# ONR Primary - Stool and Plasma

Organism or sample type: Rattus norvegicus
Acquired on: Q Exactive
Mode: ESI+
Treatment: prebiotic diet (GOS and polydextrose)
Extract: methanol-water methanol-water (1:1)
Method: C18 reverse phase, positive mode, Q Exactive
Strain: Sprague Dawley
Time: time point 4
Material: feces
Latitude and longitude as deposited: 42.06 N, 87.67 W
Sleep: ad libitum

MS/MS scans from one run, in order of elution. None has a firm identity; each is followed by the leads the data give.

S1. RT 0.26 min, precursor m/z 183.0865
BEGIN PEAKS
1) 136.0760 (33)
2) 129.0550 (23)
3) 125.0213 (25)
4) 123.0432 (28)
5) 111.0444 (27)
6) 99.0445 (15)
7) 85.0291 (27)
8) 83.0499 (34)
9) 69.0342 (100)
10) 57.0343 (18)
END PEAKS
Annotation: Neutral losses: 3 H2O to 129.0550. Assigned ions: 129.0550 C6H9O3+, 111.0444 C6H7O2+, 85.0291 C4H5O2+, 83.0499 C5H7O+, 69.0342 C4H5O+, 57.0343 C3H5O+. Tentatively Mannitol, OCC(O)C(O)C(O)C(O)CO or a related isomer (C6H14O6, [M+H]+). (p = 0.56).
Possible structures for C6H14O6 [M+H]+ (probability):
Mannitol, OCC(O)C(O)C(O)C(O)CO 0.56
3-[(1S)-1,2-dihydroxyethoxy]butane-1,2,4-triol, OCC(O)OC(CO)C(O)CO 0.08
2-(hydroxymethyl)pentane-1,2,3,4,5-pentol, OCC(O)C(O)C(O)(CO)CO 0.04
hexane-1,1,2,4,5,6-hexol, OCC(O)C(O)CC(O)C(O)O 0.04
none of these 0.28

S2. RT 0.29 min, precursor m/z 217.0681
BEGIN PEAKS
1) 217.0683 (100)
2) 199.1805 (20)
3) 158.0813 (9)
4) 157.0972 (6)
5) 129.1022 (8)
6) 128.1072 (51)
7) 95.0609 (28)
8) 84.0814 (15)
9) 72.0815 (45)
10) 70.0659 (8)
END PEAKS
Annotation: Small ions: 95.0609 C5H7N2+.

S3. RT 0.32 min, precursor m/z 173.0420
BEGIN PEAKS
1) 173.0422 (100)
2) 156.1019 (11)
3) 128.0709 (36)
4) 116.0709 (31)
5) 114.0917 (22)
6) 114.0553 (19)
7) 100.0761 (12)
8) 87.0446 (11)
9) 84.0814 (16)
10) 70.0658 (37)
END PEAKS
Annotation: Small ions: 87.0446 C4H7O2+.

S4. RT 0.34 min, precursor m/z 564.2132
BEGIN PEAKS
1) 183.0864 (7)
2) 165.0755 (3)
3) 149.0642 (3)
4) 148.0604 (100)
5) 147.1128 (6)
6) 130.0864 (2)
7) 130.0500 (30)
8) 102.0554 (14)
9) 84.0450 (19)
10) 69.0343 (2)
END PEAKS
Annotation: Small ions: 147.1128 C6H15N2O2+, 130.0500 C5H8NO3+, 102.0554 C4H8NO2+, 84.0450 C4H6NO+. Often a marker: 84.0450 (glutamate or glutamine fragment); isomers are possible. Formula candidates: C33H30N3O6+ (84% of fragment height).

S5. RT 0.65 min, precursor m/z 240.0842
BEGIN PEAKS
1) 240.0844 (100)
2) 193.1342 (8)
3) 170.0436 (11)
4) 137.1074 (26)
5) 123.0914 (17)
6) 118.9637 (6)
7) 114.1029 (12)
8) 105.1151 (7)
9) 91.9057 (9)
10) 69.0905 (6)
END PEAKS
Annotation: Composition C9H15NNaO5+; not identified further. This ion alone may not settle the call.

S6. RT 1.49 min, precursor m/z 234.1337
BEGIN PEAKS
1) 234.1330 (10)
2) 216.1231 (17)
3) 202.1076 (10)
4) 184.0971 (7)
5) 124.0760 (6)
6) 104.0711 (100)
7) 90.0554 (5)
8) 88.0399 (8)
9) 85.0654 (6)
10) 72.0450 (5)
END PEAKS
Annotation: Neutral losses: H2O to 216.1231, CH4O to 202.1076. Fragments: 216.1231 C10H18NO4+, 104.0711 C4H10NO2+. [M+H]+ of C10H19NO5; best candidate, uncertain: Methyl pantothenate, COC(=O)CCNC(=O)C(O)C(C)(C)CO. (p = 0.63).
Possible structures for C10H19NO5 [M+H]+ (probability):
Methyl pantothenate, COC(=O)CCNC(=O)C(O)C(C)(C)CO 0.63
none of these 0.37

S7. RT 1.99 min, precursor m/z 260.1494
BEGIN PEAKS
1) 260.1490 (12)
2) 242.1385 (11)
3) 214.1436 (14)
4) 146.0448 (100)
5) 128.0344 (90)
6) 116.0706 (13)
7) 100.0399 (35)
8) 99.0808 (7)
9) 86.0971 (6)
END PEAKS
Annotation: Neutral losses: H2O to 242.1385, CH2O2 to 214.1436. Fragment formulas: 146.0448 C5H8NO4+, 128.0344 C5H6NO3+, 100.0399 C4H6NO2+. Ion C12H22NO5+, likely [M+H]+ of C12H21NO5; structure open. (p = 0.89)

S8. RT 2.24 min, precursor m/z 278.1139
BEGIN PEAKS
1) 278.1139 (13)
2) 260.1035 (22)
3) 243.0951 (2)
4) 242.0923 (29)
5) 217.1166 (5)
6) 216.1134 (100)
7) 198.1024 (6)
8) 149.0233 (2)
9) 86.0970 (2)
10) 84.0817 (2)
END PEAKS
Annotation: Neutral losses: H2O to 260.1035, 2 H2O to 242.0923. Fragment formulas: 242.0923 C13H12N3O2+, 216.1134 C12H14N3O+. Ion C13H16N3O4+, likely [M+H]+ of C13H15N3O4; structure open. (p = 0.72)

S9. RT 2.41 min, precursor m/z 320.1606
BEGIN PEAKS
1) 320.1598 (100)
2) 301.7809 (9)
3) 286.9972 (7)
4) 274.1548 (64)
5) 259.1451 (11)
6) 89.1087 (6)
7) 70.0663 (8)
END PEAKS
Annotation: Neutral losses: CH2O2 to 274.1548. Tentative composition C16H22N3O4+. A better scan would help confirm this. (p = 0.72)

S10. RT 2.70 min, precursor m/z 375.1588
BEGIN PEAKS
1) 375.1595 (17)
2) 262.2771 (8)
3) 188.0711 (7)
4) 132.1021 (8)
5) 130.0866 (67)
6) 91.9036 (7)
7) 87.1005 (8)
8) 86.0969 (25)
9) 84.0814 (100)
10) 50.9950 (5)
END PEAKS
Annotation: Tentative composition C16H27N2O6S+. This ion alone may not settle the call. (p = 0.61)

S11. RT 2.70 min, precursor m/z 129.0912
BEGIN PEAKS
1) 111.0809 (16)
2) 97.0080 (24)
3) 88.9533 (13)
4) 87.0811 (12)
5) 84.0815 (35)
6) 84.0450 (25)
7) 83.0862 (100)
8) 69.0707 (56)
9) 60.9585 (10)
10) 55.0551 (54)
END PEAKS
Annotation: Neutral losses: H2O to 111.0809, C2H2O to 87.0811, CH2O2 to 83.0862, C2H4O2 to 69.0707. Small ions: 111.0809 C7H11O+, 87.0811 C5H11O+, 84.0815 C5H10N+, 84.0450 C4H6NO+, 83.0862 C6H11+. Often a marker: 84.0815 (lysine or pipecolate immonium), 84.0450 (glutamate or glutamine fragment); isomers are possible.

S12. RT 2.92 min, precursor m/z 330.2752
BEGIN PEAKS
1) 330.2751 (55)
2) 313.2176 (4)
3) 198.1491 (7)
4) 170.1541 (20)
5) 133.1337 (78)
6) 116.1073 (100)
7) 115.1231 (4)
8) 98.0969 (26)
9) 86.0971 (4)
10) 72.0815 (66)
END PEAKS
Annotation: Fragment formulas: 198.1491 C11H20NO2+, 170.1541 C10H20NO+, 133.1337 C6H17N2O+, 116.1073 C6H14NO+, 98.0969 C6H12N+, 72.0815 C4H10N+. Ion C17H36N3O3+, likely [M+H]+ of C17H35N3O3; structure open. (p = 0.74)

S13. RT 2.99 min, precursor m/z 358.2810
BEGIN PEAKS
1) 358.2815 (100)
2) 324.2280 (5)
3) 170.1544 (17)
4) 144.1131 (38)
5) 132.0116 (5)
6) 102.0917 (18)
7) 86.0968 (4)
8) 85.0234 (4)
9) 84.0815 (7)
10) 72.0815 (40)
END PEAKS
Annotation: Small ions: 144.1131 C6H14N3O+, 102.0917 C5H12NO+, 86.0968 C5H12N+, 84.0815 C5H10N+. Often a marker: 84.0815 (lysine or pipecolate immonium); isomers are possible.

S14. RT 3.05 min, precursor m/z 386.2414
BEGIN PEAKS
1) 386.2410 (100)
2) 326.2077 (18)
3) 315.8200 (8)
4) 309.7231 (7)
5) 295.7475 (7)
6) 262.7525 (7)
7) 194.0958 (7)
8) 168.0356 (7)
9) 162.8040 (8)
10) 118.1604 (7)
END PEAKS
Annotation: Composition C20H33N3NaO3+; not identified further. This ion alone may not settle the call.

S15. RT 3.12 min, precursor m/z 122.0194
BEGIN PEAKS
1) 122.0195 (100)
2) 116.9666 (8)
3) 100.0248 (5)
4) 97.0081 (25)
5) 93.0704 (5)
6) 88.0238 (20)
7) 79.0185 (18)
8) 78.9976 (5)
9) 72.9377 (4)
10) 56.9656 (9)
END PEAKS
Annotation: Reads as inorganic or metal-containing ion. A better scan would help confirm this. (p = 0.78)

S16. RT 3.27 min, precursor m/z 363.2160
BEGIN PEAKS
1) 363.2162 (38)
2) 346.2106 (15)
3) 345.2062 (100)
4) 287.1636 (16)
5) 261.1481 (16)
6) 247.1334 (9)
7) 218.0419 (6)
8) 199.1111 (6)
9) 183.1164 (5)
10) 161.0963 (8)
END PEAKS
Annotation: Neutral losses: H2O to 345.2062. Fragment formulas: 345.2062 C21H29O4+, 247.1334 C15H19O3+, 161.0963 C11H13O+. Ion C21H31O5+, likely [M+H]+ of C21H30O5; structure open. (p = 0.89).
Possible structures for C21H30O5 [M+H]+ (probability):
Poststerone, CC(=O)C1CCC2(O)C3=CC(=O)C4CC(O)C(O)CC4(C)C3CCC12C 0.19
none of these 0.81

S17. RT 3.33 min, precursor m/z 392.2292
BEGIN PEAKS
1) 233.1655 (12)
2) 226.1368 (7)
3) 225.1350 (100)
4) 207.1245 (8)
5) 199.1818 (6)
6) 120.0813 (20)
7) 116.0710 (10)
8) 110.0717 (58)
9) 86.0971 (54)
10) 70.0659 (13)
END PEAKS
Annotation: Formula candidates: C19H30N5O4+ (81% of fragment height). The first would be C19H29N5O4 as [M+H]+. Under C19H30N5O4+: assigned ions: 233.1655 C14H21N2O+, 225.1350 C10H17N4O2+, 120.0813 C8H10N+, 110.0717 C5H8N3+, 86.0971 C5H12N+, 70.0659 C4H8N+.

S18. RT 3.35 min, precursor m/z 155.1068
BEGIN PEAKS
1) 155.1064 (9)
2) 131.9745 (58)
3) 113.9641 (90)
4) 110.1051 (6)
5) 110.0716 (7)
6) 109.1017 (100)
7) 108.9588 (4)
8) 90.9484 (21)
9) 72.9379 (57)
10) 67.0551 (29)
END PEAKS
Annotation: Neutral losses: CH2O2 to 109.1017. Ion C9H15O2+, likely [M+H]+ of C9H14O2; structure open. Much of the strong signal is not assigned to this ion.

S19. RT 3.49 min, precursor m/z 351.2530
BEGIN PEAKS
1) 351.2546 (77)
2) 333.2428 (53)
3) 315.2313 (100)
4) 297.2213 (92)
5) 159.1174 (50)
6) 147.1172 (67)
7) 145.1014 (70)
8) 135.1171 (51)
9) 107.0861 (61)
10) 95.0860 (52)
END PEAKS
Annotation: Neutral losses: H2O to 333.2428, 3 H2O to 297.2213. Main product ions: 297.2213 C21H29O+, 147.1172 C11H15+, 145.1014 C11H13+. Ion C21H35O4+, likely [M+H]+ of C21H34O4; structure open. (p = 0.95).
Possible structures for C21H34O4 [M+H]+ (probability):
3alpha,20alpha,21-Trihydroxy-5beta-pregnane-11-one, CC12CC(=O)C3C(CCC4CC(O)CCC43C)C1CCC2C(O)CO 0.30
Pregnanetriolone, CC(O)C1(O)CCC2C3CCC4CC(O)CCC4(C)C3C(=O)CC21C 0.07
none of these 0.63

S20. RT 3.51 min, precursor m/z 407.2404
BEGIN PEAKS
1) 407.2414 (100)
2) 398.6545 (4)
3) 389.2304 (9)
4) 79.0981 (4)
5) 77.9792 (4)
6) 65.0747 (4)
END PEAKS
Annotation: Neutral losses: H2O to 389.2304. Tentative composition C21H36NaO6+.

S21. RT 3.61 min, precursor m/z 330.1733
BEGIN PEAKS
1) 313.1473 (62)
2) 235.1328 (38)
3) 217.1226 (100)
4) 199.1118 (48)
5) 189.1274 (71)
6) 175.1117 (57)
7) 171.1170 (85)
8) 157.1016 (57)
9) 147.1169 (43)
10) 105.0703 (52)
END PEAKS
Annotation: Neutral losses: NH3 to 313.1473. Ion C16H28NO4S+, likely [M+NH4]+ of C16H24O4S; structure open. (p = 0.71)

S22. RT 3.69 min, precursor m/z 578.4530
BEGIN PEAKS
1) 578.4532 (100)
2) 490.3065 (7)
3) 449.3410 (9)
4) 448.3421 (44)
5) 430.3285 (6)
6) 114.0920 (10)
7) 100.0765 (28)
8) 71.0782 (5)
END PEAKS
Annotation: Fragments: 448.3421 C27H46NO4+, 430.3285 C22H44N3O5+, 114.0920 C6H12NO+, 100.0765 C5H10NO+. Ion C33H60N3O5+, likely [M+H]+ of C33H59N3O5; structure open. (p = 0.85).
Possible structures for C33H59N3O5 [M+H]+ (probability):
CC(=O)NCCCCNCCCNC(=O)CCC(C)C1CCC2C3C(O)C(O)C4CC(O)CCC4(C)C3CCC12C 0.47
N-acetyl-spermidine-CA, CC(=O)NCCCCNCCCNC(=O)CCC(C)C1CCC2C3C(O)CC4CC(O)CCC4(C)C3CC(O)C12C 0.04
none of these 0.49

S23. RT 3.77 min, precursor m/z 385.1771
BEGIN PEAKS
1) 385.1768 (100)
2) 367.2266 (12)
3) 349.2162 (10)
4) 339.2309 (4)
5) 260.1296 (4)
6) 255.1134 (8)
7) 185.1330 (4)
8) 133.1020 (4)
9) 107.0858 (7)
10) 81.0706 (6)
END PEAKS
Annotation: Small ions: 133.1020 C10H13+, 107.0858 C8H11+, 81.0706 C6H9+.

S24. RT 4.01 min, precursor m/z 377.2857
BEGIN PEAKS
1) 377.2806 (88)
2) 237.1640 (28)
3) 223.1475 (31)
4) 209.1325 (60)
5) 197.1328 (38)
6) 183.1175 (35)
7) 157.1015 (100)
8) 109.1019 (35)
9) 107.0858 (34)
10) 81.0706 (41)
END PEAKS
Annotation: Small ions: 157.1015 C12H13+, 109.1019 C8H13+, 107.0858 C8H11+, 81.0706 C6H9+.

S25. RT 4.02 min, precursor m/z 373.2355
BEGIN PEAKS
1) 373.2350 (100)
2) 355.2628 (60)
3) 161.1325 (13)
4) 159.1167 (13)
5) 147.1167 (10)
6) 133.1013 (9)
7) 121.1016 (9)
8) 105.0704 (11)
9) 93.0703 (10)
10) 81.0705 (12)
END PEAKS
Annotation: Peaks explained: 161.1325 C12H17+, 159.1167 C12H15+, 81.0705 C6H9+. Tentative composition C21H34NaO4+. (p = 0.50).
Possible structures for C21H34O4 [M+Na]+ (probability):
Tetrahydrocorticosterone, CC12CC(O)C3C(CCC4CC(O)CCC43C)C1CCC2C(=O)CO 0.36
none of these 0.64

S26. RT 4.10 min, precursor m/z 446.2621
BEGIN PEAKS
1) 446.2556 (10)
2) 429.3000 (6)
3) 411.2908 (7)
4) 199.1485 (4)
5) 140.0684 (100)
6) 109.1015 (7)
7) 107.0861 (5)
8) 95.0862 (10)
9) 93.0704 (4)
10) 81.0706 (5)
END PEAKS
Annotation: Small ions: 109.1015 C8H13+, 107.0861 C8H11+, 95.0862 C7H11+, 81.0706 C6H9+.

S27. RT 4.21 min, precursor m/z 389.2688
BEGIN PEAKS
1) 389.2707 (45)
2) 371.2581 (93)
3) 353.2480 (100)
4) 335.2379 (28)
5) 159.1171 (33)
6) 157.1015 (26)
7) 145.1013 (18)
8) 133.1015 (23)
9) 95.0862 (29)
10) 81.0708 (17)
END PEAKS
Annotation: Neutral losses: H2O to 371.2581, 2 H2O to 353.2480, 3 H2O to 335.2379. Fragment formulas: 371.2581 C24H35O3+, 353.2480 C24H33O2+, 159.1171 C12H15+. Likely CC(CCC(=O)O)C1CCC2C3C(O)C(O)C4CC(O)CCC4(C)C3CC(O)C12C or a close isomer (C24H40O6, [M+H-2H2O]+). (p = 0.82).
Possible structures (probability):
3beta,7alpha,12alpha-Trihydroxychol-5-en-24-oic Acid, CC(CCC(=O)O)C1CCC2C3C(O)C=C4CC(O)CCC4(C)C3CC(O)C12C as [M+H-H2O]+ 0.11
CC(CCC(=O)O)C1CCC2C3C(O)C(O)C4CC(O)CCC4(C)C3CC(O)C12C as [M+H-2H2O]+ 0.05
CC(CCC(=O)O)C1CCC2C3C(=O)C(O)C4CC(O)CCC4(C)C3CCC12C as [M+H-H2O]+ 0.04
none of these 0.80

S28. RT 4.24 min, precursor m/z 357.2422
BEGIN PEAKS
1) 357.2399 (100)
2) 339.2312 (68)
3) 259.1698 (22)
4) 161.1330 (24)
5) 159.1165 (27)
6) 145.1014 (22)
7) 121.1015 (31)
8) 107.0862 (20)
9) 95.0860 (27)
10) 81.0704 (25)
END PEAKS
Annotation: Main product ions: 159.1165 C12H15+, 121.1015 C9H13+, 95.0860 C7H11+. Composition C23H33O3+; not identified further. (p = 0.94).
Possible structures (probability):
CC12CCC(O)CC1=CCC1C2CCC2(C)C1C1CC1C21CCC(=O)O1 as [M+H]+ 0.15
16-Dehydropregnenolone acetate, CC(=O)OC1CCC2(C)C(=CCC3C2CCC2(C)C(C(C)=O)=CCC32)C1 as [M+H]+ 0.09
CC12CCC(O)CC1=CCC1C2CCC2(C)C(C3=CC(=O)OC3)CCC12 as [M+H]+ 0.09
Calcitroate, C=C1C(=CC=C2CCCC3(C)C2CCC3C(C)CC(=O)O)CC(O)CC1O as [M+H-H2O]+ 0.05
none of these 0.62

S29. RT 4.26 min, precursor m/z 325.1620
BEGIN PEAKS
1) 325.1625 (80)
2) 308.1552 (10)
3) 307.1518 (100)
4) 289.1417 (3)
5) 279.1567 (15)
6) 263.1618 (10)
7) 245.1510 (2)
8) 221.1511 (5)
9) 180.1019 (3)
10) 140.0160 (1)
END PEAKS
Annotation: Neutral losses: H2O to 307.1518, CH2O2 to 279.1567. Formula candidates: C15H26NaO6+ (74% of fragment height).

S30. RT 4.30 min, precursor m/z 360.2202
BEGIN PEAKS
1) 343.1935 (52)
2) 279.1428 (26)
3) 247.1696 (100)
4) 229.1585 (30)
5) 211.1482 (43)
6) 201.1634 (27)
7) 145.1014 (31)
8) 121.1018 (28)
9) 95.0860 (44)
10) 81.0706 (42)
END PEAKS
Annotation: Neutral losses: NH3 to 343.1935. Fragment formulas: 247.1696 C16H23O2+, 95.0860 C7H11+. Tentative composition C18H34NO4S+. (p = 0.76)

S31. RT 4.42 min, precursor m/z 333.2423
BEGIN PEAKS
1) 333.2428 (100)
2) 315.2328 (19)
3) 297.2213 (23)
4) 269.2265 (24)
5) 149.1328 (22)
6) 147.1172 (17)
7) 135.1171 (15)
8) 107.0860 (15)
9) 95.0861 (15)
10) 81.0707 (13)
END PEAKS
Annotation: Neutral losses: H2O to 315.2328, 2 H2O to 297.2213, CH2O2 + H2O to 269.2265. Fragment formulas: 315.2328 C21H31O2+, 297.2213 C21H29O+, 269.2265 C20H29+, 149.1328 C11H17+, 147.1172 C11H15+, 135.1171 C10H15+. Tentatively Alfaxalone, CC(=O)C1CCC2C3CCC4CC(O)CCC4(C)C3C(=O)CC12C or a related isomer (C21H32O3, [M+H]+). (p = 0.66).
Possible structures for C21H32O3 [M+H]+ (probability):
Alfaxalone, CC(=O)C1CCC2C3CCC4CC(O)CCC4(C)C3C(=O)CC12C 0.28
CC(=O)C1CCC2C3CCC4CC(O)CCC4(C)C3C3OC3C12C 0.07
CC(=O)C1CCC2C3CCC4CC(O)CCC4(C)C34OC4CC12C 0.05
CC1OC2C(=O)C3C(CCC4CC(O)CCC43C)C3CCC1C23C 0.05
CC(=O)C1CCC2C3CCC4CCC(O)CC4(C)C3C(=O)CC12C 0.05
none of these 0.50

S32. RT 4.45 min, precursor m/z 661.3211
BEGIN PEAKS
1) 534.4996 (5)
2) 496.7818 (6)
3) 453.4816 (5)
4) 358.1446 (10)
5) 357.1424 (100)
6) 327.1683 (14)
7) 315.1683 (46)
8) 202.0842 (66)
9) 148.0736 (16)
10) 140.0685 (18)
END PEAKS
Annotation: Peaks explained: 327.1683 C17H24N2NaO3+, 315.1683 C16H24N2NaO3+, 202.0842 C10H13NNaO2+, 148.0736 C7H11NNaO+, 140.0685 C5H11NNaO2+. Ion C34H46N4NaO8+, likely [M+Na]+ of C34H46N4O8; structure open. (p = 0.76)

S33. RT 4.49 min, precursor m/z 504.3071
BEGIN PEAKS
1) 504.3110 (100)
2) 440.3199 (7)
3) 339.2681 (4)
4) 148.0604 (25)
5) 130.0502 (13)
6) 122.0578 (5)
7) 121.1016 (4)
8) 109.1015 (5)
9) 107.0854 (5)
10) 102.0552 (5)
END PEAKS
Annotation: Small ions: 130.0502 C5H8NO3+, 121.1016 C9H13+, 109.1015 C8H13+, 107.0854 C8H11+, 102.0552 C4H8NO2+. Formula candidates: C23H48NNaO7P+ (66% of fragment height); C27H42N3O6+ (60% of fragment height).

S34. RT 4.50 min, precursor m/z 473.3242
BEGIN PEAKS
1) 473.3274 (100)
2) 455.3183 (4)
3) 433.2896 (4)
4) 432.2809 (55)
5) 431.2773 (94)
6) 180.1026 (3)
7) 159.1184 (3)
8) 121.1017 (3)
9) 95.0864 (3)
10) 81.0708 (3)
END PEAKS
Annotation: Neutral losses: C3H6 to 431.2773. Tentative composition C27H46NaO5+. (p = 0.54).
Possible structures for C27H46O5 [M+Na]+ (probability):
CC(C)OC(=O)CCC(C)C1CCC2C3C(O)C(O)C4CC(O)CCC4(C)C3CCC12C 0.30
CCCOC(=O)CCC(C)C1CCC2C3C(O)CC4CC(O)CCC4(C)C3CC(O)C12C 0.04
CC(C)OC1CC2CC(O)CCC2(C)C2CC(O)C3(C)C(C(C)CCC(=O)O)CCC3C12 0.03
CC(C)OC(=O)CCC(C)C1CCC2C3C(O)CC4CC(O)CCC4(C)C3CC(O)C12C 0.03
none of these 0.60
